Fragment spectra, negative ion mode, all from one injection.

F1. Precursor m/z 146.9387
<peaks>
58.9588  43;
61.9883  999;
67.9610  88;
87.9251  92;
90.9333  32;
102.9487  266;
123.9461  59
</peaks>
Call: Reads as inorganic or metal-containing ion. A better scan would help confirm this. The spectrum may be mixed. Observed at 12.5 min. Energy setting: 30.

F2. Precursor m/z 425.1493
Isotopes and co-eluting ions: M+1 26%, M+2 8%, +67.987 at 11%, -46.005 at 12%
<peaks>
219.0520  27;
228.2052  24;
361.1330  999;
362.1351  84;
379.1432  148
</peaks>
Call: Mass differences fit CH2O2 to 379.1432, CH2O2 + H2O to 361.1330. Observed at 12.6 min. Energy setting: 30.

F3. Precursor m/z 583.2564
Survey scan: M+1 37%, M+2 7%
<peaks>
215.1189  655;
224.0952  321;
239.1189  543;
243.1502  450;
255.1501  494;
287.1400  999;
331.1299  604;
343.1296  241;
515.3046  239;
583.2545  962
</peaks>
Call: Formula candidates: C33H35N4O6- 0.13. Observed at 12.6 min. Energy setting: 30.

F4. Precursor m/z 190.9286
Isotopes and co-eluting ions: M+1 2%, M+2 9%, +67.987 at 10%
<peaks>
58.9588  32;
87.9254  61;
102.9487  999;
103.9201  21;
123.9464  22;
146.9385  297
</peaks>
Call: Reads as inorganic or metal-containing ion. Observed at 12.5 min. Energy setting: 30.

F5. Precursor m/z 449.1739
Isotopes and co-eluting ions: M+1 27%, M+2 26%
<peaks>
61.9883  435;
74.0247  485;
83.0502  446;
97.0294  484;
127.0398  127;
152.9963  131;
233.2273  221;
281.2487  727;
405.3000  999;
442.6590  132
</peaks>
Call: By mass alone: 127.0398 C6H7O3-, 97.0294 C5H5O2-, 83.0502 C5H7O-, 74.0247 C2H4NO2-. Observed at 12.7 min. Energy setting: 30.

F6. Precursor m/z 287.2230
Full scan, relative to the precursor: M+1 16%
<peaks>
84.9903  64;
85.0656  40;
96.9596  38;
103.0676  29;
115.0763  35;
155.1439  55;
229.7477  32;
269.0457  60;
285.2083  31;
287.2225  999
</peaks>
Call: Best ion formula, uncertain: C16H31O4-. Observed at 12.6 min. Energy setting: 30.

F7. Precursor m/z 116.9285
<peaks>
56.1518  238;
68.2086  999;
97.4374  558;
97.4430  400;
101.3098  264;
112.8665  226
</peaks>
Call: Reads as inorganic or metal-containing ion. A better scan would help confirm this. Observed at 12.6 min. Energy setting: 30.

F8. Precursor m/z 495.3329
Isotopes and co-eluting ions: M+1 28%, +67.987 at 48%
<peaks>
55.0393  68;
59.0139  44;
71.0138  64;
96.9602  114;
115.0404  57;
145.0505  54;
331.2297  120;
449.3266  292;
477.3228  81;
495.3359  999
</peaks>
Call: Mass differences fit H2O to 477.3228, CH2O2 to 449.3266. By mass alone: 115.0404 C5H7O3-, 71.0138 C3H3O2-, 59.0139 C2H3O2-. Observed at 12.8 min. Energy setting: 30.

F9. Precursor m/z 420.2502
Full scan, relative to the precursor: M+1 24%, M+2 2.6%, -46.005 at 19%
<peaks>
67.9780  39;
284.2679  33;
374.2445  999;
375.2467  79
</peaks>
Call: Best ion formula, uncertain: C22H34N3O5-. Observed at 12.6 min. Energy setting: 30.
Fragment ions: 374.2445 C21H32N3O3- (CH2O2 lost)

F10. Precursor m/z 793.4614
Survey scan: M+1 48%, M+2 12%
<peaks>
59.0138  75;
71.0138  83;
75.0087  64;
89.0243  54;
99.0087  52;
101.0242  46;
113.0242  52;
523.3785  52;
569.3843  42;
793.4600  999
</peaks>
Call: By mass alone: 113.0242 C5H5O3-, 101.0242 C4H5O3-, 99.0087 C4H3O3-, 89.0243 C3H5O3-, 75.0087 C2H3O3-, 71.0138 C3H3O2-, 59.0138 C2H3O2-. Observed at 12.7 min. Energy setting: 30.

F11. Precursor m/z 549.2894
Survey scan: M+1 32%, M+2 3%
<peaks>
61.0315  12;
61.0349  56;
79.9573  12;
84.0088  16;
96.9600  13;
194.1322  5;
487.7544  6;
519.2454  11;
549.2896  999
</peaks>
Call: Best ion formula, uncertain: C30H45O7S-. Observed at 12.8 min. Energy setting: 30.

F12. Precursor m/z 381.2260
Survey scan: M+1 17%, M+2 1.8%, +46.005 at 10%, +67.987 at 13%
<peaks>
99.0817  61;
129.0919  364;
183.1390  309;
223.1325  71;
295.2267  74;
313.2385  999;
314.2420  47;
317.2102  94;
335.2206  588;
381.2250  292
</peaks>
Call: Best ion formula, uncertain: C19H34NaO6-. Another ion of the same compound would help confirm this. Observed at 12.8 min. Energy setting: 30.
Fragment ions: 99.0817 C6H11O-; 129.0919 C7H13O2-; 183.1390 C11H19O2- (C8H15NaO4 lost); 223.1325 C11H20NaO3- (C8H14O3 lost); 295.2267 C18H31O3- (CH3NaO3 lost); 313.2385 C18H33O4- (CHNaO2 lost); 317.2102 C18H30NaO3- (CH2O2 + H2O lost); 335.2206 C18H32NaO4- (CH2O2 lost); 381.2250 C19H34NaO6- precursor

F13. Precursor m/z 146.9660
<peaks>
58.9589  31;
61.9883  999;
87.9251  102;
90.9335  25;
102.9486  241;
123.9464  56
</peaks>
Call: Reads as inorganic or metal-containing ion. A better scan would help confirm this. Observed at 12.5 min. Energy setting: 30.

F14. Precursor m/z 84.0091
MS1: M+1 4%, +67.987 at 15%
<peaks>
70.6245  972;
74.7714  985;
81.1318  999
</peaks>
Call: Composition C3H2NO2-; not identified further. A better scan would help confirm this. Some main peaks are unassigned, so the spectrum may be mixed. Observed at 12.7 min. Energy setting: 30.

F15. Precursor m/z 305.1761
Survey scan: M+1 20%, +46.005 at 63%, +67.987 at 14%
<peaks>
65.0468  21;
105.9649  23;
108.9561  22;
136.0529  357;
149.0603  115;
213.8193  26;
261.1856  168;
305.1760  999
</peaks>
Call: [M-H]- of C18H26O4; best candidate, uncertain: 5'-Carboxy-gamma-chromanol, Cc1c(O)cc2c(c1C)OC(C)(CCCC(C)C(=O)O)CC2. Observed at 12.5 min. Energy setting: 30.
Fragment ions: 136.0529 C8H8O2-•; 149.0603 C9H9O2- (C9H16O2 lost); 261.1856 C17H25O2- (CO2 lost); 305.1760 C18H25O4- precursor
Candidates for C18H26O4 [M-H]-, with the chance of each: 5'-Carboxy-gamma-chromanol, Cc1c(O)cc2c(c1C)OC(C)(CCCC(C)C(=O)O)CC2: 0.66; something else: 0.34

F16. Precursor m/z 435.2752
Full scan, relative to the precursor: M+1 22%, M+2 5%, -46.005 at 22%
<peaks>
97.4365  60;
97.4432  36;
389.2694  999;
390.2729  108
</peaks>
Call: Composition C25H39O6-; not identified further. Observed at 12.5 min. Energy setting: 30.
Fragment ions: 389.2694 C24H37O4- (CH2O2 lost)

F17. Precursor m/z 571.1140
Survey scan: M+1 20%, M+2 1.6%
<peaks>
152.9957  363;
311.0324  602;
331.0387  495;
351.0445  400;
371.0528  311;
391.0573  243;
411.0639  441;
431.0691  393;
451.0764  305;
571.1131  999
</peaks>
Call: Unassigned. Observed at 12.7 min. Energy setting: 30.

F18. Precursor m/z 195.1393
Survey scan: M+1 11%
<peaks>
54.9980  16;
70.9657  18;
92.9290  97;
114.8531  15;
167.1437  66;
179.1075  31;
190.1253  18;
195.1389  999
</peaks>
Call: Composition C12H19O2-; not identified further. A better scan would help confirm this. Observed at 12.7 min. Energy setting: 30.

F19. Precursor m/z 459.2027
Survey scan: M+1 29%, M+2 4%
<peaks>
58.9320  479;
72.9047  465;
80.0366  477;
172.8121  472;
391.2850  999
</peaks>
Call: Best ion formula, uncertain: C25H31O8-. Some main peaks are unassigned, so the spectrum may be mixed. Observed at 12.5 min. Energy setting: 30.

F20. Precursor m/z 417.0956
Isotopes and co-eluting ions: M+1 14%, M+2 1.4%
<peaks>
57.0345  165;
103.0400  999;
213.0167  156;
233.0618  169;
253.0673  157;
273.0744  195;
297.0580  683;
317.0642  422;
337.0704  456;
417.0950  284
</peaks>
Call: By mass alone: 103.0400 C4H7O3-, 57.0345 C3H5O-. Observed at 12.5 min. Energy setting: 30.

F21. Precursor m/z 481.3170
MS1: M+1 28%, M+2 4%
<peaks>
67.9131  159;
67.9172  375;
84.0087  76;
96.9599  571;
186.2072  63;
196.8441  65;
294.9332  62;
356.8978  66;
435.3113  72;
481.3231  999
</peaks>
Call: Mass differences fit CH2O2 to 435.3113. By mass alone: 84.0087 C3H2NO2-. Observed at 12.5 min. Energy setting: 30.

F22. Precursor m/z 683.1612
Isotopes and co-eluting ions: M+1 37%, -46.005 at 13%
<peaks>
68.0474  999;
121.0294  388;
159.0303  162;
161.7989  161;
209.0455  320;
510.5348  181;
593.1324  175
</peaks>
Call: Best ion formula, uncertain: C33H31O16-. A better scan would help confirm this. Observed at 12.4 min. Energy setting: 30.

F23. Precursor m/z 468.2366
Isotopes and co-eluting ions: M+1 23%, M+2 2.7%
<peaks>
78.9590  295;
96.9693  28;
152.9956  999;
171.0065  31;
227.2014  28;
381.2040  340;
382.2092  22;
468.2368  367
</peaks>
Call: Likely the lipid LPS 14:0 (C20H40NO9P, [M-H]-). Observed at 12.6 min. Energy setting: 30.
Fragment ions: 78.9590 O3P-; 152.9956 C3H6O5P-; 381.2040 C17H34O7P- (C3H5NO2 lost); 468.2368 C20H39NO9P- precursor

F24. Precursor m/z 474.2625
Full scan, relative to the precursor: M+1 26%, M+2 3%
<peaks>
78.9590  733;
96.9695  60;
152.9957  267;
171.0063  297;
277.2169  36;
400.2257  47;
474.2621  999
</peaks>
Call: [M-H]- of C23H42NO7P; a weak lead is GP-NAE 18:3, CCC=CCC=CCC=CCCCCCCCC(=O)NCCOP(=O)(O)OCC(O)CO or something close to it. Class: Glycerophospholipids. Observed at 12.6 min. Energy setting: 30.
Fragment ions: 78.9590 O3P-; 96.9695 H2O4P-; 152.9957 C3H6O5P-; 171.0063 C3H8O6P-; 277.2169 C18H29O2- (C5H12NO5P lost); 400.2257 C20H35NO5P- (C3H6O2 lost); 474.2621 C23H41NO7P- precursor
Candidates for C23H42NO7P [M-H]-, with the chance of each: GP-NAE 18:3, CCC=CCC=CCC=CCCCCCCCC(=O)NCCOP(=O)(O)OCC(O)CO: 0.58; CCC=CCC=CCC=CCCCCCCCC(=O)C(CN)OP(=O)(O)OCC(O)CO: 0.06; something else: 0.36

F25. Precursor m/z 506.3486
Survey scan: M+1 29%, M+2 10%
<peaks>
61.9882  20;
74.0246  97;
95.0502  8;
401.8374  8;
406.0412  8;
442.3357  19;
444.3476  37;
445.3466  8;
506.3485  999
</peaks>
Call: Best ion formula, uncertain: C29H48NO6-. Observed at 12.5 min. Energy setting: 30.
Fragment ions: 74.0246 C2H4NO2-; 95.0502 C6H7O-; 444.3476 C28H46NO3- (CH2O3 lost); 506.3485 C29H48NO6- precursor

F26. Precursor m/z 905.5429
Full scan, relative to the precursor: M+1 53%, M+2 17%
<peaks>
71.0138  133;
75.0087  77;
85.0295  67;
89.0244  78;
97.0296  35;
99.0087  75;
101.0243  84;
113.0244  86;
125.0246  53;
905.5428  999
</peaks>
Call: By mass alone: 125.0246 C6H5O3-, 113.0244 C5H5O3-, 101.0243 C4H5O3-, 99.0087 C4H3O3-, 97.0296 C5H5O2-, 89.0244 C3H5O3-, 85.0295 C4H5O2-, 75.0087 C2H3O3-, 71.0138 C3H3O2-. Observed at 12.6 min. Energy setting: 30.

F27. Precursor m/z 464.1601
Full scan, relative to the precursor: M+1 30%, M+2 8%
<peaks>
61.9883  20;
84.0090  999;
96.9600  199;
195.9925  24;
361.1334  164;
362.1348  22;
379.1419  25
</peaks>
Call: Formula candidates: C19H30NO10S- 0.67. If right, neutral C19H31NO10S, [M-H]-. If C19H30NO10S-: assigned ions: 361.1334 C16H25O7S-, 96.9600 HO4S-, 84.0090 C3H2NO2-. Observed at 12.7 min. Energy setting: 30.

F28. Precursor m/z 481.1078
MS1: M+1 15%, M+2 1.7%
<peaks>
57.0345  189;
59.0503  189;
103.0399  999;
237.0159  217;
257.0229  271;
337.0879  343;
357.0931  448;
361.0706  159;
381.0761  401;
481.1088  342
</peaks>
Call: By mass alone: 103.0399 C4H7O3-, 59.0503 C3H7O-, 57.0345 C3H5O-. Observed at 12.6 min. Energy setting: 30.

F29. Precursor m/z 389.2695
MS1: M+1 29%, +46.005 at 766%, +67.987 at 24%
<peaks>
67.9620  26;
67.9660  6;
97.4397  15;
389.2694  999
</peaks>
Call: Best ion formula, uncertain: C24H37O4-. A better scan would help confirm this. Observed at 12.6 min. Energy setting: 30.

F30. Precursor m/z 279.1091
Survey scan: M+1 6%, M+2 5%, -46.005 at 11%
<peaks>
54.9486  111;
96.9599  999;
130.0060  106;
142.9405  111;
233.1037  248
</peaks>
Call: Composition C11H19O8-; not identified further. A better scan would help confirm this. Some main peaks are unassigned, so the spectrum may be mixed. Observed at 12.5 min. Energy setting: 30.

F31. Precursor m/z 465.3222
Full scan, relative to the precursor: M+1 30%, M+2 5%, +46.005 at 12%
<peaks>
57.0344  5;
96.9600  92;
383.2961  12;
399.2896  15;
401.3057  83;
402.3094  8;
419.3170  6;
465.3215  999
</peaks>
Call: Best ion formula, uncertain: C27H45O6-. Observed at 12.6 min. Energy setting: 30.
Fragment ions: 57.0344 C3H5O-; 383.2961 C26H39O2- (CH6O4 lost); 399.2896 C26H39O3- (CH6O3 lost); 401.3057 C26H41O3- (CH2O2 + H2O lost); 419.3170 C26H43O4- (CH2O2 lost); 465.3215 C27H45O6- precursor

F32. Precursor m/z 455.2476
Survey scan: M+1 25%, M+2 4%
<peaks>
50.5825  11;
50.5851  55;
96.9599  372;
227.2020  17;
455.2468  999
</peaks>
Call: Likely SLCA - Sulfolithocholic acid, CC(CCC(=O)O)C1CCC2C3CCC4CC(OS(=O)(=O)O)CCC4(C)C3CCC12C or a close isomer (C24H40O6S, [M-H]-). Class: Steroids and steroid derivatives. Observed at 12.6 min. Energy setting: 30.
Fragment ions: 96.9599 HO4S-; 227.2020 C14H27O2-; 455.2468 C24H39O6S- precursor
Candidates for C24H40O6S [M-H]-, with the chance of each: SLCA - Sulfolithocholic acid, CC(CCC(=O)O)C1CCC2C3CCC4CC(OS(=O)(=O)O)CCC4(C)C3CCC12C: 0.42; something else: 0.58

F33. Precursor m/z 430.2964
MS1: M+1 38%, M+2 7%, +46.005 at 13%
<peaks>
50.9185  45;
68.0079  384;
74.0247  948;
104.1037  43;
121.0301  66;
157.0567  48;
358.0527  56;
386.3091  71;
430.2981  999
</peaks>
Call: Ion C26H40NO4-, likely [M-H]- of C26H41NO4; structure open. Observed at 12.5 min. Energy setting: 30.
Fragment ions: 74.0247 C2H4NO2-; 121.0301 C7H5O2-; 430.2981 C26H40NO4- precursor
Candidates for C26H41NO4 [M-H]-, with the chance of each: CC(CCC(=O)NCC(=O)O)C1CCC2C3CC=C4CC(O)CCC4(C)C3CCC12C: 0.39; CC(CCC(=O)NCC(=O)O)C1CCC2C3CCC4CC(=O)CCC4(C)C3CCC12C (in silico): 0.04; something else: 0.57

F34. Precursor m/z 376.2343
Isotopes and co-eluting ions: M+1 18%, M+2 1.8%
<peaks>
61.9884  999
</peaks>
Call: Composition C18H34NO7-; not identified further. A better scan would help confirm this. Observed at 12.7 min. Energy setting: 30.

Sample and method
Mass spectrometer: Thermo Scientific Q Exactive Plus
Repository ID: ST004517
